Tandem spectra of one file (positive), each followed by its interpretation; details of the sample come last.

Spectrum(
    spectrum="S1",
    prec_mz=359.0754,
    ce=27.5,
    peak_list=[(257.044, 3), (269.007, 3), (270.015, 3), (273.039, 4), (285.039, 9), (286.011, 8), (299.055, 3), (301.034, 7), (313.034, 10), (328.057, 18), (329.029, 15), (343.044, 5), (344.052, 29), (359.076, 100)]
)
Tentatively COc1cc2c(=O)oc3c(OC)c(OC)cc4c(=O)oc(c1OC)c2c34 or a related isomer (C18H14O8, [M+H]+).
Chance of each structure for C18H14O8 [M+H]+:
- COc1cc2c(=O)oc3c(OC)c(OC)cc4c(=O)oc(c1OC)c2c34, p=14%
- none of these, p=86%
Peak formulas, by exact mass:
- 273.039 = C14H9O6+ (C4H6O2 lost)
- 285.039 = C15H9O6+ (C3H6O2 lost)
- 299.055 = C16H11O6+ (C2H4O2 lost)
- 301.034 = C15H9O7+ (C3H6O lost)
- 313.034 = C16H9O7+ (C2H6O lost)
- 328.057 = C17H12O7+•
- 329.029 = C16H9O8+ (C2H6 lost)
- 343.044 = C17H11O8+ (CH4 lost)
- 344.052 = C17H12O8+•
- 359.076 = C18H15O8+ (precursor)

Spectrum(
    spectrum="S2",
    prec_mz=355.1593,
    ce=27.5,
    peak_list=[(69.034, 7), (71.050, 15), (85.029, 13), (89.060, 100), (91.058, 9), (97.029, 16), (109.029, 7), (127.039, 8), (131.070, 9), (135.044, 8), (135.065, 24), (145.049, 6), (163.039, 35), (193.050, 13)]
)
Tentative composition C14H27O10+.
Peak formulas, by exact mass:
- 69.034 = C4H5O+
- 71.050 = C4H7O+
- 85.029 = C4H5O2+
- 89.060 = C4H9O2+
- 97.029 = C5H5O2+
- 109.029 = C6H5O2+
- 127.039 = C6H7O3+
- 131.070 = C6H11O3+
- 135.044 = C8H7O2+
- 135.065 = C5H11O4+
- 145.049 = C6H9O4+
- 163.039 = C9H7O3+ (C5H20O7 lost)
- 193.050 = C10H9O4+ (C4H18O6 lost)

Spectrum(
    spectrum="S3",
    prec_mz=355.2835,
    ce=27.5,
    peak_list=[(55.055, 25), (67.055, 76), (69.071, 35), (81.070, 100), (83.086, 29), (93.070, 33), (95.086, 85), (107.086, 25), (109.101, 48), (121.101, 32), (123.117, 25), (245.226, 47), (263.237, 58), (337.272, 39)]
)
Ion C21H39O4+, likely [M+H]+ of C21H38O4; structure open.
Peak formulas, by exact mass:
- 55.055 = C4H7+
- 67.055 = C5H7+
- 69.071 = C5H9+
- 81.070 = C6H9+
- 83.086 = C6H11+
- 93.070 = C7H9+
- 95.086 = C7H11+
- 107.086 = C8H11+
- 109.101 = C8H13+
- 121.101 = C9H13+
- 123.117 = C9H15+
- 245.226 = C18H29+ (C3H10O4 lost)
- 263.237 = C18H31O+ (C3H8O3 lost)

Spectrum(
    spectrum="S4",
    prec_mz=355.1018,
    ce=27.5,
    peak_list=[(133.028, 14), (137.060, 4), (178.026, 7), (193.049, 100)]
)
Tentatively Scopolin, COc1cc2ccc(=O)oc2cc1OC1OC(CO)C(O)C(O)C1O or a related isomer (C16H18O9, [M+H]+). Class: Coumarins and derivatives.
Chance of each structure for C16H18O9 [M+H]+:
- Scopolin, COc1cc2ccc(=O)oc2cc1OC1OC(CO)C(O)C(O)C1O, p=64%
- Magnolioside, COc1cc2oc(=O)ccc2cc1OC1OC(CO)C(O)C(O)C1O, p=5%
- none of these, p=31%
Peak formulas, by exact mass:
- 133.028 = C8H5O2+
- 137.060 = C8H9O2+
- 193.049 = C10H9O4+ (C6H10O5 lost)

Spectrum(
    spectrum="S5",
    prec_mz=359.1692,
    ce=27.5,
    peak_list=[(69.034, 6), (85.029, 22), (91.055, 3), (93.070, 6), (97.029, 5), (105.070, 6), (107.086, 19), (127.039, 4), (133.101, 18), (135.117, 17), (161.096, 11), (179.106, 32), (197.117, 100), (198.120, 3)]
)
Tentatively CC1(C)CC(OC2OC(CO)C(O)C(O)C2O)CC2(C)OC(=O)C=C12 or a related isomer (C17H26O8, [M+H]+). Class: Organooxygen compounds.
Chance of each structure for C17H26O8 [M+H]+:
- CC1(C)CC(OC2OC(CO)C(O)C(O)C2O)CC2(C)OC(=O)C=C12, p=60%
- none of these, p=40%
Peak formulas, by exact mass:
- 69.034 = C4H5O+
- 85.029 = C4H5O2+
- 93.070 = C7H9+
- 97.029 = C5H5O2+
- 105.070 = C8H9+
- 107.086 = C8H11+
- 133.101 = C10H13+
- 135.117 = C10H15+
- 161.096 = C11H13O+ (C6H14O7 lost)
- 179.106 = C11H15O2+ (C6H12O6 lost)
- 197.117 = C11H17O3+ (C6H10O5 lost)

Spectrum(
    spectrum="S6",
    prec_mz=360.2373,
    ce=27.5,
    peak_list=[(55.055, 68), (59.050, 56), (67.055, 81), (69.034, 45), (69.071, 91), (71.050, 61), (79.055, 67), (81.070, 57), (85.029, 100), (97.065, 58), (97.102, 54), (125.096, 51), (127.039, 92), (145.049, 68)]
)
Ion C18H34NO6+, likely [M+NH4]+ of C18H30O6; structure open.
Peak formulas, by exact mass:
- 55.055 = C4H7+
- 59.050 = C3H7O+
- 67.055 = C5H7+
- 69.034 = C4H5O+
- 69.071 = C5H9+
- 71.050 = C4H7O+
- 79.055 = C6H7+
- 81.070 = C6H9+
- 85.029 = C4H5O2+
- 97.065 = C6H9O+
- 97.102 = C7H13+
- 125.096 = C8H13O+
- 127.039 = C6H7O3+
- 145.049 = C6H9O4+

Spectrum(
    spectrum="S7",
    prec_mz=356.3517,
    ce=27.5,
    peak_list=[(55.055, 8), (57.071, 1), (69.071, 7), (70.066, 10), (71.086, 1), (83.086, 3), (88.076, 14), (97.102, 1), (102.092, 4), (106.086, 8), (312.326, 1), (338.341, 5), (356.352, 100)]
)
[M+H]+ of C22H45NO2; probably n-oleyldiethanolamine, CCCCCCCCC=CCCCCCCCCN(CCO)CCO or a near isomer.
Chance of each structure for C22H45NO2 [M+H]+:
- n-oleyldiethanolamine, CCCCCCCCC=CCCCCCCCCN(CCO)CCO, p=72%
- none of these, p=28%
Peak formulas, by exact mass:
- 55.055 = C4H7+
- 57.071 = C4H9+
- 69.071 = C5H9+
- 70.066 = C4H8N+
- 71.086 = C5H11+
- 83.086 = C6H11+
- 88.076 = C4H10NO+
- 97.102 = C7H13+
- 102.092 = C5H12NO+
- 106.086 = C4H12NO2+
- 338.341 = C22H44NO+ (H2O lost)
- 356.352 = C22H46NO2+ (precursor)

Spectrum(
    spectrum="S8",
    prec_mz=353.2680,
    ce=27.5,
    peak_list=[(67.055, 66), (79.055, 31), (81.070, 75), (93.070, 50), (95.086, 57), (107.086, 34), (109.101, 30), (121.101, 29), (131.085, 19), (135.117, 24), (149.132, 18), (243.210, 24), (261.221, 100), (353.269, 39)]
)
Tentatively the lipid MG 18:3 (C21H36O4, [M+H]+).
Peak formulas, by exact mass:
- 67.055 = C5H7+
- 79.055 = C6H7+
- 81.070 = C6H9+
- 93.070 = C7H9+
- 95.086 = C7H11+
- 107.086 = C8H11+
- 109.101 = C8H13+
- 121.101 = C9H13+
- 131.085 = C10H11+
- 135.117 = C10H15+
- 149.132 = C11H17+
- 243.210 = C18H27+ (C3H10O4 lost)
- 261.221 = C18H29O+ (C3H8O3 lost)
- 353.269 = C21H37O4+ (precursor)

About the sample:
Species named by the depositors: Quercus aliena var. acutiserrata
Instrument: Q Exactive
Project: Reference metabolome of Quercus aliena var. acutiserrata, several tissues, redundant spectra removed
